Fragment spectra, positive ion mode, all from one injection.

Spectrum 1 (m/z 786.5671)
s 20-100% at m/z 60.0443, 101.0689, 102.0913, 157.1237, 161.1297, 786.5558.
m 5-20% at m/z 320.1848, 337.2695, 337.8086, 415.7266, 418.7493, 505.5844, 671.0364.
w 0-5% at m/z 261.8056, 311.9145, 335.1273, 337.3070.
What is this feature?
By mass alone: 102.0913 C5H12NO+, 60.0443 C2H6NO+. Formula: undetermined. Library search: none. Elutes at 7.5 min.

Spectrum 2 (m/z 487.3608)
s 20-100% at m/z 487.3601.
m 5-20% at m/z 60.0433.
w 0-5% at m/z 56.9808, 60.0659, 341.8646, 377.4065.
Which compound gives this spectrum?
Best ion formula, uncertain: C25H52NaO7+. This scan alone may not settle the call. Elutes at 7.6 min.

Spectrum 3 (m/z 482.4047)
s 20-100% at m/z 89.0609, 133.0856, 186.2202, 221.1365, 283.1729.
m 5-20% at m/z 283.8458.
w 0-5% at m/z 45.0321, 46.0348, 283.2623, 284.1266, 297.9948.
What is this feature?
Ion formula C25H56NO7+; adduct and structure open. This scan alone may not settle the call. Elutes at 7.5 min.
Assigned peaks: 186.2202 = C12H28N+; 283.1729 = C12H27O7+

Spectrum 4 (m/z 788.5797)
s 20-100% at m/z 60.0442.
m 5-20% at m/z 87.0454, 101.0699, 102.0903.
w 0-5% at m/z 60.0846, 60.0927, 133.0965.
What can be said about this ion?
By mass alone: 101.0699 C4H9N2O+, 60.0442 C2H6NO+. Formula: undetermined. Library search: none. Elutes at 7.5 min.

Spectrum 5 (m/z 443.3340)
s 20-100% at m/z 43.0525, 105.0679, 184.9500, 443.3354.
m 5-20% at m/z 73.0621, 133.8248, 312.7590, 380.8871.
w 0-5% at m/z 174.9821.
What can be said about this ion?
Best ion formula, uncertain: C23H48NaO6+. This scan alone may not settle the call. Much of the strong signal is not assigned to this ion. Elutes at 7.6 min.

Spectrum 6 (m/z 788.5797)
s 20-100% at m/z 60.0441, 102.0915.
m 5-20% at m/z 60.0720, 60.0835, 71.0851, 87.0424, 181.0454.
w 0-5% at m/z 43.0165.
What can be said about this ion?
By mass alone: 102.0915 C5H12NO+, 71.0851 C5H11+, 60.0441 C2H6NO+. Formula: undetermined. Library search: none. Elutes at 7.4 min.

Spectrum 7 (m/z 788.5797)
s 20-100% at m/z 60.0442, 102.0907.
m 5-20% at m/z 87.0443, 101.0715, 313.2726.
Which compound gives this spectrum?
By mass alone: 101.0715 C4H9N2O+, 87.0443 C4H7O2+, 60.0442 C2H6NO+. Formula: undetermined. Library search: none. Elutes at 7.5 min.

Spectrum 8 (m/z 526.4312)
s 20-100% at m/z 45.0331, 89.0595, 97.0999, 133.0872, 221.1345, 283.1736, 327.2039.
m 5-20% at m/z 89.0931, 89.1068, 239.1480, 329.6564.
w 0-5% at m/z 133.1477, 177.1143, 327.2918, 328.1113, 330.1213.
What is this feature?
Ion C27H60NO8+, likely [M+NH4]+ of C27H56O8; structure open. This scan alone may not settle the call. Elutes at 7.6 min.
Assigned peaks: 45.0331 = C2H5O+; 239.1480 = C10H23O6+; 283.1736 = C12H27O7+
Candidates for C27H56O8 [M+NH4]+, with the chance of each: CCCCCCCCCCCCCOCCOCCOCCOCCOCCOCCOCCO: 0.10; CCCCCCCCCCCC(C)OCCOCCOCCOCCOCCOCCOCCO (in silico): 0.09; CC(C)CCCCCCCCCCOCCOCCOCCOCCOCCOCCOCCO: 0.04; CCCCC(CCCC)(CCCC)OCCOCCOCCOCCOCCOCCOCCO: 0.04; something else: 0.73

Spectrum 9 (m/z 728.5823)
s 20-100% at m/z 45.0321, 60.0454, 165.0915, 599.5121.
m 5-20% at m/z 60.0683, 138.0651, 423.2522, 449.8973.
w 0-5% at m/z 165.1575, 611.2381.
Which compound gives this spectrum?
By mass alone: 165.0915 C10H13O2+, 138.0651 C6H8N3O+. Formula: undetermined. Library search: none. Elutes at 7.6 min.

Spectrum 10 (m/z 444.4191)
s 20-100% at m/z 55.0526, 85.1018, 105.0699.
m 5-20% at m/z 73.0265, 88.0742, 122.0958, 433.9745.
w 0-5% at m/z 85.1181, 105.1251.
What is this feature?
Ion C30H54NO+, likely [M+H]+ of C30H53NO; structure open. Elutes at 7.5 min.
Assigned peaks: 85.1018 = C6H13+; 105.0699 = C8H9+; 122.0958 = C8H12N+

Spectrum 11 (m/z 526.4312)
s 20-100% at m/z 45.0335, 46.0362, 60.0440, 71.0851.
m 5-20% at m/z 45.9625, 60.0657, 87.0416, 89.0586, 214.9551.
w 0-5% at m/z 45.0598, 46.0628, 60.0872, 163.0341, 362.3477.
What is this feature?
Best ion formula, uncertain: C27H60NO8+. Elutes at 7.5 min.
Assigned peaks: 45.0335 = C2H5O+; 71.0851 = C5H11+

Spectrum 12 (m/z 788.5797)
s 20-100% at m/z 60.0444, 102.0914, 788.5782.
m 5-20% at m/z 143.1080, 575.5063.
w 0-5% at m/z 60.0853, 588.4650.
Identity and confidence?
By mass alone: 102.0914 C5H12NO+, 60.0444 C2H6NO+. Formula: undetermined. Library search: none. Elutes at 7.4 min.

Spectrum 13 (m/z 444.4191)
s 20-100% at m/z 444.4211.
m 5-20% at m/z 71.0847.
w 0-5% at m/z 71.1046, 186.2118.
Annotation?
Best ion formula, uncertain: C30H54NO+. Elutes at 7.5 min.
Assigned peaks: 71.0847 = C5H11+; 444.4211 = C30H54NO+ precursor
Candidates for C30H53NO [M+H]+, with the chance of each: 2,2-dimethyl-N-(4-octadecylphenyl)butanamide, CCCCCCCCCCCCCCCCCCc1ccc(NC(=O)C(C)(C)CC)cc1: 0.07; N-(3,4-dimethylphenyl)docosanamide, CCCCCCCCCCCCCCCCCCCCCC(=O)Nc1ccc(C)c(C)c1: 0.03; something else: 0.90

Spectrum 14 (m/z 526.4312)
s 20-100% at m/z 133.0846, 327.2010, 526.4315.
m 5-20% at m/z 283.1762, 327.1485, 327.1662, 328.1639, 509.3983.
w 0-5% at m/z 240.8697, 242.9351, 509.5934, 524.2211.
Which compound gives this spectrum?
Ion formula C27H60NO8+; adduct and structure open. This scan alone may not settle the call. Elutes at 7.5 min.

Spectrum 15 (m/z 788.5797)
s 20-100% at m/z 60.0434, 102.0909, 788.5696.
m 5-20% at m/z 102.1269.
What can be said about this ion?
By mass alone: 102.1269 C6H16N+, 60.0434 C2H6NO+. Formula: undetermined. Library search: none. Elutes at 7.6 min.

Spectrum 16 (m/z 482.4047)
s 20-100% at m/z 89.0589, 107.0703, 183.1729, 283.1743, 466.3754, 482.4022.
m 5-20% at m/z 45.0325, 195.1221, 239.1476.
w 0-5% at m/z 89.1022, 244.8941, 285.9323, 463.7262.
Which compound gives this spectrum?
Best ion formula, uncertain: C25H56NO7+. This scan alone may not settle the call. Elutes at 7.5 min.
Assigned peaks: 45.0325 = C2H5O+; 107.0703 = C4H11O3+; 183.1729 = C12H23O+; 195.1221 = C8H19O5+; 239.1476 = C10H23O6+; 283.1743 = C12H27O7+; 466.3754 = C24H52NO7+ loss of CH4; 482.4022 = C25H56NO7+ precursor

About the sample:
Sample origin: Thapsia garganica
Preparation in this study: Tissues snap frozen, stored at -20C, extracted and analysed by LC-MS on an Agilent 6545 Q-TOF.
Study: Thapsia Chemical Defense
Repository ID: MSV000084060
